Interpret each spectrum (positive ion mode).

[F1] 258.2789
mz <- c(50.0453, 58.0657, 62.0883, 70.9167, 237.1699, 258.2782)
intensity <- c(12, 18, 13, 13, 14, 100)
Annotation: Tentative composition C16H36NO+. RT = 2.0 min Collision energy 30.

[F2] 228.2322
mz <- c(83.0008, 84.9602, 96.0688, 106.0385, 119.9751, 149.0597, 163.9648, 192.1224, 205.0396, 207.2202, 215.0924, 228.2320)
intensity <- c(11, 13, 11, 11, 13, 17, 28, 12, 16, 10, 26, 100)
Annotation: Tentative composition C14H30NO+. This spectrum alone may not be enough to confirm it. Some main peaks are unassigned, so the spectrum may be mixed. The spectrum may be mixed. RT = 2.0 min Collision energy 30.

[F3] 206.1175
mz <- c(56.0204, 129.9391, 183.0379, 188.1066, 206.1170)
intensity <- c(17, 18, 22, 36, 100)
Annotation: Tentative composition C12H16NO2+. The spectrum may be mixed. RT = 2.0 min Collision energy 30.

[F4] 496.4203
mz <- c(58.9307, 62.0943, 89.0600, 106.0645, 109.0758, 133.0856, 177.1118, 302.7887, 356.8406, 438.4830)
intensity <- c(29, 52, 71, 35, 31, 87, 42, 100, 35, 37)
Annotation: Tentative composition C26H58NO7+. This spectrum alone may not be enough to confirm it. Some main peaks are unassigned, so the spectrum may be mixed. RT = 2.0 min Collision energy 30.

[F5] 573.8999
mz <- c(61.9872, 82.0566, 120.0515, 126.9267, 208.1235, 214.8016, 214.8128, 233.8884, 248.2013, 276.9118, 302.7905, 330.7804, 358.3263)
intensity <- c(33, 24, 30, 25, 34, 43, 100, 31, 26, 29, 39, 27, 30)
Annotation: Likely inorganic or metal-containing ion. Confidence 0.65. RT = 2.0 min Collision energy 30.

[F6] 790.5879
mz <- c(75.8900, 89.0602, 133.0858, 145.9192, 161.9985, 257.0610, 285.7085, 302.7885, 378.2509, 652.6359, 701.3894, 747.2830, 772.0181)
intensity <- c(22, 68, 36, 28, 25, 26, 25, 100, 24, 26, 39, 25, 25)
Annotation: No formula scored well. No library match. RT = 2.0 min Collision energy 30.

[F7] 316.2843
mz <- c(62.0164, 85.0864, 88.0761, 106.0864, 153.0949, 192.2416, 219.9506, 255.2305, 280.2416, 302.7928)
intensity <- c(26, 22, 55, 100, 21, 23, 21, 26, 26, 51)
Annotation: Tentative composition C18H38NO3+. RT = 2.0 min Collision energy 30.

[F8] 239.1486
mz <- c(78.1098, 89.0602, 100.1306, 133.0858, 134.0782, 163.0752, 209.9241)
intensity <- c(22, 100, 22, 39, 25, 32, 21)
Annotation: Tentatively pentaethylene glycol, OCCOCCOCCOCCOCCO (C10H22O6, [M+H]+). A better scan would help confirm this. Confidence 0.50. The spectrum may be mixed. RT = 2.0 min Collision energy 30.
Chance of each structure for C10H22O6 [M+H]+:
50% pentaethylene glycol, OCCOCCOCCOCCOCCO
50% not listed
Fragment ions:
89.0602 C4H9O2+
133.0858 C6H13O3+

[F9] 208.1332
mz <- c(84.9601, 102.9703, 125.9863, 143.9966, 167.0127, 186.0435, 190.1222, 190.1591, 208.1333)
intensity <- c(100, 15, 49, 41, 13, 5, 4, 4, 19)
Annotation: Tentative composition C12H18NO2+. This spectrum alone may not be enough to confirm it. Some main peaks are unassigned, so the spectrum may be mixed. The spectrum may be mixed. RT = 2.0 min Collision energy 30.

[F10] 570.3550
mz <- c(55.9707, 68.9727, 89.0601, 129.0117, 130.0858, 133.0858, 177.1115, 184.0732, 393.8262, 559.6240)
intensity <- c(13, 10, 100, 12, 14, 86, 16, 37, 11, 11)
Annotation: Tentative composition C30H53NO7P+. Confidence 0.65. The spectrum may be mixed. RT = 2.1 min Collision energy 30.
Fragment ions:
130.0858 C6H12NO2+
184.0732 C5H15NO4P+

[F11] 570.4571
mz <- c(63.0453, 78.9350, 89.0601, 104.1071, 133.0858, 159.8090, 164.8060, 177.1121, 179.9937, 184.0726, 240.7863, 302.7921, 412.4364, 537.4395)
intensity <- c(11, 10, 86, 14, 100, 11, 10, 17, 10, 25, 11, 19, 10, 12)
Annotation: C29H64NO9+; most likely C29H60O9 as [M+NH4]+. No structure assigned. Class: Organooxygen compounds. A better scan would help confirm this. Confidence 0.90. RT = 2.1 min Collision energy 30.
Chance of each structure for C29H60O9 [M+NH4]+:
23% CCCCCCCCCCCC(C)OCCOCCOCCOCCOCCOCCOCCOCCO
13% CCCCCCCCCCCCCOCCOCCOCCOCCOCCOCCOCCOCCO
3% CCCCCCCCCCC(CC)OCCOCCOCCOCCOCCOCCOCCOCCO (in silico)
3% CCCCCCC(CCCCCC)OCCOCCOCCOCCOCCOCCOCCOCCO (in silico)
58% not listed
Fragment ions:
89.0601 C4H9O2+
133.0858 C6H13O3+
177.1121 C8H17O4+
184.0726 C9H12O4+•

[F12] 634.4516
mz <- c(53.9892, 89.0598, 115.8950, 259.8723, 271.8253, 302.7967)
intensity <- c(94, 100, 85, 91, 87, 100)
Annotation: Tentatively Nonoxynol-9, CCCCCCCCCc1ccc(OCCOCCOCCOCCOCCOCCOCCOCCOCCO)cc1 (C33H60O10, [M+NH4]+). Some main peaks are unassigned, so the spectrum may be mixed. RT = 2.1 min Collision energy 30.

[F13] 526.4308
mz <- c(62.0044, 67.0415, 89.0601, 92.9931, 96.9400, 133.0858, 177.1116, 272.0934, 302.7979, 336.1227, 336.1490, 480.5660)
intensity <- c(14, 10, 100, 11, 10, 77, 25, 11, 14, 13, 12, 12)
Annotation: Tentative composition C27H60NO8+. This spectrum alone may not be enough to confirm it. Confidence 0.78. RT = 2.1 min Collision energy 30.
Chance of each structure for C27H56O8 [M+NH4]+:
13% CCCCCCCCCCCCCOCCOCCOCCOCCOCCOCCOCCO
10% CC(C)CCCCCCCCCCOCCOCCOCCOCCOCCOCCOCCO
77% not listed

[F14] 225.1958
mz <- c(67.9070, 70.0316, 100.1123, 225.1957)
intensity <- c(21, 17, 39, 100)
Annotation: C13H25N2O+; most likely C13H24N2O as [M+H]+. No structure assigned. Confidence 0.73. RT = 2.1 min Collision energy 30.
Chance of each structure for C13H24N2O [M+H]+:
26% Dicyclohexylurea, O=C(NC1CCCCC1)NC1CCCCC1
74% not listed
Fragment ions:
100.1123 C6H14N+
225.1957 C13H25N2O+ (precursor)

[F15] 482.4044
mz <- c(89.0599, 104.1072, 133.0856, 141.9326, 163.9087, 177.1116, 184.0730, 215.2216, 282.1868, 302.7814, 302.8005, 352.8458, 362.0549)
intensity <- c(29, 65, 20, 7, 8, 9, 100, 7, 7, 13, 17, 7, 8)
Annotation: No formula scored well. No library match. The spectrum may be mixed. RT = 2.1 min Collision energy 30.

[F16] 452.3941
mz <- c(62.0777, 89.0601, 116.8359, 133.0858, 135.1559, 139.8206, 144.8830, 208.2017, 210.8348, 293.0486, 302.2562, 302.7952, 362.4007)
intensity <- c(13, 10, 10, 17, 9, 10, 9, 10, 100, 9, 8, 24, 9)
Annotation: No formula scored well. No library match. RT = 2.2 min Collision energy 30.

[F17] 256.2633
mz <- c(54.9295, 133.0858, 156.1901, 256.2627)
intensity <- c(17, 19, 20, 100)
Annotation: Tentative composition C16H34NO+. Another ion of the same compound would help confirm this. The spectrum may be mixed. RT = 2.2 min Collision energy 30.

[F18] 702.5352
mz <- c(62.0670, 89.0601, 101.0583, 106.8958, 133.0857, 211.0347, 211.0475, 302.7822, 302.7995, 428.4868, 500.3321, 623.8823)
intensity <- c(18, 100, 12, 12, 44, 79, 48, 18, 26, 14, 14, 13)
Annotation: Tentative composition C35H76NO12+. RT = 2.3 min Collision energy 30.

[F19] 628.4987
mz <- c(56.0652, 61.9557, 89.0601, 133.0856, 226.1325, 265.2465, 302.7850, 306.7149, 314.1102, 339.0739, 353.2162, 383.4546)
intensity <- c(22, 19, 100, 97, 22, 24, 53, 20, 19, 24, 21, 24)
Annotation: Tentative composition C32H70NO10+. A better scan would help confirm this. RT = 2.3 min Collision energy 30.

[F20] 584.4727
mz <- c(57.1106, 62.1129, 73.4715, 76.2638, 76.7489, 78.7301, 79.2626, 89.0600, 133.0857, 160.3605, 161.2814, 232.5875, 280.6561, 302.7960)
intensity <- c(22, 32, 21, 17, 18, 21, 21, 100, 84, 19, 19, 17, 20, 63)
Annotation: C30H66NO9+; most likely C30H62O9 as [M+NH4]+. No structure assigned. Some main peaks are unassigned, so the spectrum may be mixed. RT = 2.3 min Collision energy 30.

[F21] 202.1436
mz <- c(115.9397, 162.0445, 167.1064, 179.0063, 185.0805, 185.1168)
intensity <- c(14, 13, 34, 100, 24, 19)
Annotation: Tentative composition C10H20NO3+. This spectrum alone may not be enough to confirm it. The spectrum may be mixed. RT = 2.3 min Collision energy 30.

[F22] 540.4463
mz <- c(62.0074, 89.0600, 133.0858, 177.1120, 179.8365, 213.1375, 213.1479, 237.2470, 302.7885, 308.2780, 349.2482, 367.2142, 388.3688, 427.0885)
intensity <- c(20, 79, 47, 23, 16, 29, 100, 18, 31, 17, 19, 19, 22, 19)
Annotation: Tentative composition C28H62NO8+. This spectrum alone may not be enough to confirm it. RT = 2.3 min Collision energy 30.

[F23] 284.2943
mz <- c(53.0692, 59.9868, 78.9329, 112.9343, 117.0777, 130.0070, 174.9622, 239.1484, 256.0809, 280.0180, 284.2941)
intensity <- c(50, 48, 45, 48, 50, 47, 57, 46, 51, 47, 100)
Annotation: Tentative composition C18H38NO+. Some main peaks are unassigned, so the spectrum may be mixed. The spectrum may be mixed. RT = 2.3 min Collision energy 30.

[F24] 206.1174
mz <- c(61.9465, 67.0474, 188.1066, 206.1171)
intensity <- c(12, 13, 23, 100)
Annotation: Tentative composition C12H16NO2+. The spectrum may be mixed. RT = 2.3 min Collision energy 30.

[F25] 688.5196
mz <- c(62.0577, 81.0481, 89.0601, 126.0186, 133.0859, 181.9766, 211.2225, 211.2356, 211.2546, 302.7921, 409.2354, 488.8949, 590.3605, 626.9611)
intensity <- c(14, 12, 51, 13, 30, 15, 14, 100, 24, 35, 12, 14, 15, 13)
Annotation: No formula scored well. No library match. RT = 2.3 min Collision energy 30.

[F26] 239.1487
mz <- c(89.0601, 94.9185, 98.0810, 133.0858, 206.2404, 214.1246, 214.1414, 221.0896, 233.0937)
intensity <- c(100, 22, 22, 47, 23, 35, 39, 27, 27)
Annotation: Tentatively pentaethylene glycol, OCCOCCOCCOCCOCCO (C10H22O6, [M+H]+). RT = 2.4 min Collision energy 30.

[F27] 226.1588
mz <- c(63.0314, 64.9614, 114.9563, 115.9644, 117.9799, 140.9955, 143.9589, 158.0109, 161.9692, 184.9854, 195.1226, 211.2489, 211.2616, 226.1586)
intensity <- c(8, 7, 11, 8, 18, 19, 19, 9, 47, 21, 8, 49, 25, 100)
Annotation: Likely inorganic or metal-containing ion. A better scan would help confirm this. Confidence 0.78. The spectrum may be mixed. RT = 2.4 min Collision energy 30.

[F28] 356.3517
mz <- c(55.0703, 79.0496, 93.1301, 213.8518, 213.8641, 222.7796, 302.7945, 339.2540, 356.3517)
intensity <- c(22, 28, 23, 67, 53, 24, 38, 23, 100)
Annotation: Tentative composition C22H46NO2+. Some main peaks are unassigned, so the spectrum may be mixed. RT = 2.4 min Collision energy 30.

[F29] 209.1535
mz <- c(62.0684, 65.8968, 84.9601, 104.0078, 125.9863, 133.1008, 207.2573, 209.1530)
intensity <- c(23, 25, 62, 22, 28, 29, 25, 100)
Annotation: Tentative composition C13H21O2+. This spectrum alone may not be enough to confirm it. Some main peaks are unassigned, so the spectrum may be mixed. RT = 2.4 min Collision energy 30.

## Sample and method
Acquired on: Thermo Q Exactive HF-X Orbitrap
Run type: pooled QC
Method: data-dependent MS2, positive mode
This injection: material: Hep3B Cells; chromatography: Reversed phase; Thermo Accucore C30 (150 x 2.1mm,2.6um)
Project: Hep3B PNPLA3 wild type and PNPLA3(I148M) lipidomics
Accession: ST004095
